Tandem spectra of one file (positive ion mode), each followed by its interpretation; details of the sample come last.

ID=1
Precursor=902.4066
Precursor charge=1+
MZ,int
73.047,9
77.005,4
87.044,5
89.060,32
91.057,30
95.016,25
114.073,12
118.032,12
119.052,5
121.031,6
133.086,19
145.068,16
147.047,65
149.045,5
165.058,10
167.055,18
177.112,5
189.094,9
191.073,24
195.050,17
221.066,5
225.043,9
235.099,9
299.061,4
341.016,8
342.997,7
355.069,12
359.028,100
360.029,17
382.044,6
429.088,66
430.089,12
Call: Fragments with one fitting formula: 149.045 C5H9O5+, 133.086 C6H13O3+, 89.060 C4H9O2+. tR 9.0 min.

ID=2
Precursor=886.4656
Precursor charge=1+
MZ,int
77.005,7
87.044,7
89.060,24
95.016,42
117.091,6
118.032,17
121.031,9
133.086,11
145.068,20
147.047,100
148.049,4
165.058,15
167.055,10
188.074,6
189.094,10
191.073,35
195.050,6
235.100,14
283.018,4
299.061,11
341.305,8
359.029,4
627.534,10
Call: Fragments with one fitting formula: 133.086 C6H13O3+, 117.091 C6H13O2+, 89.060 C4H9O2+, 87.044 C4H7O2+. tR 9.0 min.

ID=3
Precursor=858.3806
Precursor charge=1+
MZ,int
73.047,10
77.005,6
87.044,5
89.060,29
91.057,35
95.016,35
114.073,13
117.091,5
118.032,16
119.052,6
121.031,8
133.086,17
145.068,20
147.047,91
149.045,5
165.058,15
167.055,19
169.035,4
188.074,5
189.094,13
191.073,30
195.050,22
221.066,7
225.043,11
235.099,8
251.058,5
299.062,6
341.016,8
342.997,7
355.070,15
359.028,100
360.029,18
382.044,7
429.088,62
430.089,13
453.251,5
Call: Fragments with one fitting formula: 149.045 C5H9O5+, 133.086 C6H13O3+, 89.060 C4H9O2+, 87.044 C4H7O2+. tR 9.0 min.

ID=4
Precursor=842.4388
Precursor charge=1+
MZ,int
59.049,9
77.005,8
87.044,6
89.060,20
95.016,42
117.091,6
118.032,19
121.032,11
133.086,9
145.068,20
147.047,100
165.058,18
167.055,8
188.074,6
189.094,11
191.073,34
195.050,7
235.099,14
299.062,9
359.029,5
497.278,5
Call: Fragments with one fitting formula: 133.086 C6H13O3+, 117.091 C6H13O2+, 89.060 C4H9O2+, 87.044 C4H7O2+, 59.049 C3H7O+. tR 9.0 min.

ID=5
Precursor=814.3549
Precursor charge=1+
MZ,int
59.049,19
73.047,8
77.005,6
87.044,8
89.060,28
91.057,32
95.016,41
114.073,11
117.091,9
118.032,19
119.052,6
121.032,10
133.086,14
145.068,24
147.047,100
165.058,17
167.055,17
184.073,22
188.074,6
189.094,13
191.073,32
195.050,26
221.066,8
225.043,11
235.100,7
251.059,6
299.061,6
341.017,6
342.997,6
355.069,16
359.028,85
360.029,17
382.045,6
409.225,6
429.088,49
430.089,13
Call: Fragments with one fitting formula: 133.086 C6H13O3+, 117.091 C6H13O2+, 89.060 C4H9O2+, 87.044 C4H7O2+, 59.049 C3H7O+. tR 9.0 min.

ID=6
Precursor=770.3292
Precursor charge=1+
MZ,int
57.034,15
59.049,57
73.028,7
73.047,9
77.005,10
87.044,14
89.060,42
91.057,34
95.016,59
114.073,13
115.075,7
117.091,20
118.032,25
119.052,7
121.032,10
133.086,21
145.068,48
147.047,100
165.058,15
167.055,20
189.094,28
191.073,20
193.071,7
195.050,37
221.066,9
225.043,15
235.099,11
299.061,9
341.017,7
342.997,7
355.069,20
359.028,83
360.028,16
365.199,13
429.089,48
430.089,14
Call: Fragments with one fitting formula: 133.086 C6H13O3+, 117.091 C6H13O2+, 115.075 C6H11O2+, 89.060 C4H9O2+, 87.044 C4H7O2+, 73.028 C3H5O2+, 59.049 C3H7O+, 57.034 C3H5O+. tR 9.0 min.

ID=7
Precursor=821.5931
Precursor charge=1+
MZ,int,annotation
57.034,3,C3H5O+
57.070,1,C4H9+
59.049,12,C3H7O+
60.053,1,
64.016,1,
71.086,1,C5H11+
73.028,1,C3H5O2+
73.065,1,C4H9O+
81.031,1,C3H6NaO+
81.070,1,C6H9+
87.044,3,C4H7O2+
89.060,4,C4H9O2+
95.016,1,
99.080,1,C6H11O+
101.060,2,C5H9O2+
115.075,2,C6H11O2+
117.091,3,C6H13O2+
118.032,1,
130.086,1,
133.086,2,C6H13O3+
145.068,1,
147.047,2,
175.132,1,C9H19O3+
184.073,2,C9H12O4+•
191.074,1,
233.175,1,C12H25O4+
299.062,1,C9H15O11+
821.595,100,precursor
Call: Tentative composition C42H86NaO13+. This ion alone may not settle the call. tR 9.3 min.

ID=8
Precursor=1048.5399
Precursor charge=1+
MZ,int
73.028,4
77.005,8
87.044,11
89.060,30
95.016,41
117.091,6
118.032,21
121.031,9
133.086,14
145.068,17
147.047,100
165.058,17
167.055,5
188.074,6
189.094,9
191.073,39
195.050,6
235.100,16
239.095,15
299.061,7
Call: Fragments with one fitting formula: 133.086 C6H13O3+, 117.091 C6H13O2+, 89.060 C4H9O2+, 87.044 C4H7O2+. tR 9.5 min.

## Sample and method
Source given for the study: built environment
Mass spectrometer: Q Exactive
Sample metadata: material: wood surface swab; surface location: couch_Rarmrest; extract: 50% ethanol; method: C18 positive ESI Q Exactive Plus; setting: office building
Study: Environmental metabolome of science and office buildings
Tags: built environment
MassIVE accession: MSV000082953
